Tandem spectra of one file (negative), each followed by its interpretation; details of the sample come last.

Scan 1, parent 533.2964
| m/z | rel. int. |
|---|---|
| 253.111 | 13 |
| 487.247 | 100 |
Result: Best ion formula, uncertain: C26H45O11-. This ion alone may not settle the call. Some main peaks are unassigned, so the spectrum may be mixed. tR 77.9 min. CE 35.

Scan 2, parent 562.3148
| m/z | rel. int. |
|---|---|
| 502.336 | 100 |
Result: Best ion formula, uncertain: C27H49NO9P-. A better scan would help confirm this. tR 76.5 min. CE 35.

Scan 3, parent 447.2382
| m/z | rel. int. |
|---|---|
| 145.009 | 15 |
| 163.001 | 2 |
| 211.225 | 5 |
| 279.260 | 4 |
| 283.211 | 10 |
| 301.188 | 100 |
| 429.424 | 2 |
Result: Best ion formula, uncertain: C25H35O7-. Some main peaks are unassigned, so the spectrum may be mixed. tR 76.2 min. CE 35.

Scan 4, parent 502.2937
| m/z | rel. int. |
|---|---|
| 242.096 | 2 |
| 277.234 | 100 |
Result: Best ion formula, uncertain: C25H45NO7P-. This ion alone may not settle the call. tR 76.6 min. CE 35.

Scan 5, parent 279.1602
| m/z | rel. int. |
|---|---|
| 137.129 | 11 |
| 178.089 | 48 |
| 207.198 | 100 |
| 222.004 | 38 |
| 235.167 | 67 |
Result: Best ion formula, uncertain: C16H23O4-. Some main peaks are unassigned, so the spectrum may be mixed. tR 77.7 min. CE 35.

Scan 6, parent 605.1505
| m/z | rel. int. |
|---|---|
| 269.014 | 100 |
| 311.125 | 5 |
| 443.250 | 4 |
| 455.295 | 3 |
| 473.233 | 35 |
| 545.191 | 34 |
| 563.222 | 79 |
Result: Best ion formula, uncertain: C28H29O15-. A better scan would help confirm this. Some main peaks are unassigned, so the spectrum may be mixed. tR 77.0 min. CE 35.

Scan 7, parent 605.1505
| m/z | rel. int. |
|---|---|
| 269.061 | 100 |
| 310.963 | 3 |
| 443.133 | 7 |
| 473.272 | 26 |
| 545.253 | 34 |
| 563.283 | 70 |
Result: Best ion formula, uncertain: C28H29O15-. A better scan would help confirm this. Some main peaks are unassigned, so the spectrum may be mixed. tR 76.6 min. CE 35.

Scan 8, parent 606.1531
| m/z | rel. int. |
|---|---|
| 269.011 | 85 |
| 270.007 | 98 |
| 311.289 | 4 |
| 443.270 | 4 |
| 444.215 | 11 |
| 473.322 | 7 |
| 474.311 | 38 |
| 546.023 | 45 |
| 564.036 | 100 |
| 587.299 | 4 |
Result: Best ion formula, uncertain: C28H29O15-. What was isolated is the M+1 isotope of that ion. tR 77.0 min. CE 35.

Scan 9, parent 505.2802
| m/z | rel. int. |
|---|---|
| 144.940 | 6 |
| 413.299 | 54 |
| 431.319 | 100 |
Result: Best ion formula, uncertain: C28H41O8-. A better scan would help confirm this. Some main peaks are unassigned, so the spectrum may be mixed. tR 77.5 min. CE 35.

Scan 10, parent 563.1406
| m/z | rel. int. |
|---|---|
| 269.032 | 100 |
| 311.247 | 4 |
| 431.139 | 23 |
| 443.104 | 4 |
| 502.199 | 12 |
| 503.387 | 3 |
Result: Composition C26H27O14-; not identified further. A better scan would help confirm this. tR 77.8 min. CE 35.

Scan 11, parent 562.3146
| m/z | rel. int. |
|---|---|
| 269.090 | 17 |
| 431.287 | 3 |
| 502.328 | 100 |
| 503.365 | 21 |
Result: Best ion formula, uncertain: C27H49NO9P-. A better scan would help confirm this. tR 76.6 min. CE 35.

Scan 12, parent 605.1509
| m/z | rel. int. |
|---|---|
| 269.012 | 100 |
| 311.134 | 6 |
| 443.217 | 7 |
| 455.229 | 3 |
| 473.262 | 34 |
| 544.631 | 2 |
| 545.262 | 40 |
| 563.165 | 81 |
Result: Composition C28H29O15-; not identified further. A better scan would help confirm this. Some main peaks are unassigned, so the spectrum may be mixed. tR 76.1 min. CE 35.

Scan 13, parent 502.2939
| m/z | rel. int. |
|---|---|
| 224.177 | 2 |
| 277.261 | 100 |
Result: Best ion formula, uncertain: C25H45NO7P-. This ion alone may not settle the call. tR 76.7 min. CE 35.

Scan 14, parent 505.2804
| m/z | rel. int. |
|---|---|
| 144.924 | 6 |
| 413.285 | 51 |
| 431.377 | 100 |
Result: Best ion formula, uncertain: C28H41O8-. A better scan would help confirm this. Some main peaks are unassigned, so the spectrum may be mixed. tR 77.1 min. CE 35.

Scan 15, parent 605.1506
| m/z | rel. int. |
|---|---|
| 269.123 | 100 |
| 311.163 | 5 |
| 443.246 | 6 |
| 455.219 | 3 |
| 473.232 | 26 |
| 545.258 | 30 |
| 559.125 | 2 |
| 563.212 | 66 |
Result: Best ion formula, uncertain: C28H29O15-. A better scan would help confirm this. Some main peaks are unassigned, so the spectrum may be mixed. tR 77.6 min. CE 35.

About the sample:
Listed for the study as a whole: Petroselinum crispum, blank sample
Instrument: LTQ-FT (Thermo Fisher Scientific)
This injection: organism: Petroselinum crispum; treatment: greenhouse grown; tissue: shoot
Project: LC-MS analysis of parsley
